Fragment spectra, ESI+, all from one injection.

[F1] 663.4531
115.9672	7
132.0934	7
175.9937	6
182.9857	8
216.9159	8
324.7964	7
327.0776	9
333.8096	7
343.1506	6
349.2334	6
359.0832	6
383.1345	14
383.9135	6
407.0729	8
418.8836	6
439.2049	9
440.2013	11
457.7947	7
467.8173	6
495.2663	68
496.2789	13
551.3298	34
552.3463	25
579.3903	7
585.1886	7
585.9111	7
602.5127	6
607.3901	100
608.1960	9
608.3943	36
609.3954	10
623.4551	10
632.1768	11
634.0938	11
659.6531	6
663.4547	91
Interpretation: Likely formula C42H63O4P ([M+H]+, ion C42H64O4P+). Class: Organic phosphoric acids and derivatives. It comes off at 6.3 min.
Fragment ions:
- 182.9857 = C7H4O4P+
- 439.2049 = C26H32O4P+
- 495.2663 = C30H40O4P+
- 551.3298 = C34H48O4P+
- 579.3903 = C37H56O3P+
- 607.3901 = C38H56O4P+
- 663.4547 = C42H64O4P+ (precursor)
Structure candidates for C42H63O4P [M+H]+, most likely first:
- Tris(2,4-di-tert-butylphenyl)phosphate, CC(C)(C)c1ccc(OP(=O)(Oc2ccc(C(C)(C)C)cc2C(C)(C)C)Oc2ccc(C(C)(C)C)cc2C(C)(C)C)c(C(C)(C)C)c1, p=23%
- tris(2,5-ditert-butylphenyl) phosphate, CC(C)(C)c1ccc(C(C)(C)C)c(OP(=O)(Oc2cc(C(C)(C)C)ccc2C(C)(C)C)Oc2cc(C(C)(C)C)ccc2C(C)(C)C)c1, p=3%
- other, p=74%

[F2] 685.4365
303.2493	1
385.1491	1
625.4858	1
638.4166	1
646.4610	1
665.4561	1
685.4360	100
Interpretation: Composition C42H63NaO4P+; not identified further. This ion alone may not settle the call. It comes off at 6.3 min.

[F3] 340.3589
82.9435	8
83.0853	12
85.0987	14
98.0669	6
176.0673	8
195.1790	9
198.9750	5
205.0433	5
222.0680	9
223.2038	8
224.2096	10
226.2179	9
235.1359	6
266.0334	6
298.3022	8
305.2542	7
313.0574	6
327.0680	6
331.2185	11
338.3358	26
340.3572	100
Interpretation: Tentative composition C22H46NO+. This scan alone may not settle the call. It comes off at 6.3 min.

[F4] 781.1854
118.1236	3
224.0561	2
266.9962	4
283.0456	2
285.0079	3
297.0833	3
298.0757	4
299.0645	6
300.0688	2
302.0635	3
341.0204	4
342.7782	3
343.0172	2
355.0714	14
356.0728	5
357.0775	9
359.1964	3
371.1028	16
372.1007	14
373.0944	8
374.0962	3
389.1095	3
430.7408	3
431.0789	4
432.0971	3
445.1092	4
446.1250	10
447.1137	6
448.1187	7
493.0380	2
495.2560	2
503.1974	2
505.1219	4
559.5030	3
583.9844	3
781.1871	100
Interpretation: By mass alone: 118.1236 C6H16NO+. It comes off at 6.4 min.

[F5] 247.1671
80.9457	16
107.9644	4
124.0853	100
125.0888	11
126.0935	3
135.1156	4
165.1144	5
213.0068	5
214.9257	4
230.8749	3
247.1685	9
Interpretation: Tentative composition C12H19N6+. This scan alone may not settle the call. It comes off at 6.5 min.
Fragment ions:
- 124.0853 = C6H10N3+
- 165.1144 = C8H13N4+
- 247.1685 = C12H19N6+ (precursor)

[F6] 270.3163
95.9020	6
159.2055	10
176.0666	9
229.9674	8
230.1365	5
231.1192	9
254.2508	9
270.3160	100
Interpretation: Tentative composition C18H40N+. It comes off at 6.9 min.

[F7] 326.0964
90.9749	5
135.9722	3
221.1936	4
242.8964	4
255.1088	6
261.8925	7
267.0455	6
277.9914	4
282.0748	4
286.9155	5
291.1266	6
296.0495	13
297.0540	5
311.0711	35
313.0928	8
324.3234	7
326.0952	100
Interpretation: Formula candidates: C16H21ClNO2S+, score 0.11. It comes off at 6.9 min.

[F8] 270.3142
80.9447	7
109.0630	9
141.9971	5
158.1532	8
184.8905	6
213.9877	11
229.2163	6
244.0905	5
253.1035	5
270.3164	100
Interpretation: Tentative composition C18H40N+. This scan alone may not settle the call. It comes off at 7.0 min.

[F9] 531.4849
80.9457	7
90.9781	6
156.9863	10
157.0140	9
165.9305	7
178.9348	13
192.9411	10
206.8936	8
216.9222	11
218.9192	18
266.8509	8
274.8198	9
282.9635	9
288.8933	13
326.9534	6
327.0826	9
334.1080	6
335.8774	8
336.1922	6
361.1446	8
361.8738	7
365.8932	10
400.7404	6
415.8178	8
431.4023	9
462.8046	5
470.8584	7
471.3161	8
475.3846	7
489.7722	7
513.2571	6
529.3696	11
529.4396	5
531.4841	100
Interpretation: Composition C32H64N2NaO2+; not identified further. This ion alone may not settle the call. It comes off at 7.0 min.

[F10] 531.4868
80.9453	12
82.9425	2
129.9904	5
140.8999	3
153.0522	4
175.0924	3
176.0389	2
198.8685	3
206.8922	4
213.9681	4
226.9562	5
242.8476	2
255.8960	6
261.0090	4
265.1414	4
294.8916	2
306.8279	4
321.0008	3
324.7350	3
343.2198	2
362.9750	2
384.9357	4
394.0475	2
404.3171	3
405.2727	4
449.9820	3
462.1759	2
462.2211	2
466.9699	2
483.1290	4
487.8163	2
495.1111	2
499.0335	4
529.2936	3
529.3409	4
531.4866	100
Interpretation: Composition C32H64N2NaO2+; not identified further. This ion alone may not settle the call. It comes off at 7.1 min.

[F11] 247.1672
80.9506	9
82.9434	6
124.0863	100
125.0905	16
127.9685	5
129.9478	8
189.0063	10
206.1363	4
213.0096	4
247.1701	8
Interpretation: Composition C12H19N6+; not identified further. This scan alone may not settle the call. It comes off at 7.1 min.
Fragment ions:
- 124.0863 = C6H10N3+

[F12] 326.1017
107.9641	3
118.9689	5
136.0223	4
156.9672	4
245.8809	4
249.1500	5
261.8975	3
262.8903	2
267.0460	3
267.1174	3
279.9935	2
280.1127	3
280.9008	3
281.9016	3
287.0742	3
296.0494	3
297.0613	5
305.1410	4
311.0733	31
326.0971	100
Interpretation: Formula candidates: C11H21NO8P+, score 0.11. It comes off at 7.2 min.

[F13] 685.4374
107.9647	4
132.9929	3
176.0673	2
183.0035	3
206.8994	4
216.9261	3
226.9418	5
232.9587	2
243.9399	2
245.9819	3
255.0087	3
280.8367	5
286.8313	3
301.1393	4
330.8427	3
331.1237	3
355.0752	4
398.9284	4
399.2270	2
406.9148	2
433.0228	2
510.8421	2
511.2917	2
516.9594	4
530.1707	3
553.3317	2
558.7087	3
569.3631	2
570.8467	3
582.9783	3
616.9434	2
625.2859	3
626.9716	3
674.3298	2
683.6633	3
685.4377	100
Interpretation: Likely siloxane background ion. This scan alone may not settle the call. It comes off at 7.2 min.

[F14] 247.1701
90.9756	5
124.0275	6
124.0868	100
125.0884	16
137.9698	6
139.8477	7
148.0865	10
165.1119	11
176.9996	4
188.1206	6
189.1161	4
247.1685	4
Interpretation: Tentative composition C16H23O2+. It comes off at 7.3 min.

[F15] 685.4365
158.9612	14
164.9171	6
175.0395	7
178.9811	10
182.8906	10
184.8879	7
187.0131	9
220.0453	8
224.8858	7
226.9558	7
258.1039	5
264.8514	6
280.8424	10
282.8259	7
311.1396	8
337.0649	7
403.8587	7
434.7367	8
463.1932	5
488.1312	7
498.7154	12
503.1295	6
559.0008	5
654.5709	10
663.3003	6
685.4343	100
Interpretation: Likely siloxane background ion. This scan alone may not settle the call. It comes off at 7.3 min.

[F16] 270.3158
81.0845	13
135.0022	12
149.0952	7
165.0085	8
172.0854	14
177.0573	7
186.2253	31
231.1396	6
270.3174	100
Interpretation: Tentative composition C18H40N+. This scan alone may not settle the call. It comes off at 7.4 min.

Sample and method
Source: Homo sapiens
Mass spectrometer: maXis
Study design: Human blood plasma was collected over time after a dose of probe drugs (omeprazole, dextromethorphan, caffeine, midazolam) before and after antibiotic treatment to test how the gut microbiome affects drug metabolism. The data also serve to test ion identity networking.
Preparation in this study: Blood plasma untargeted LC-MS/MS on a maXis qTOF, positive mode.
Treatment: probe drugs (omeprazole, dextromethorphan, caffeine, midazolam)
Clinical group: after antibiotics
Time: 120 min after dosing
Material: blood plasma
Method: LC-MS/MS positive mode maXis
Data set: INN - Drug Metabolism Blood
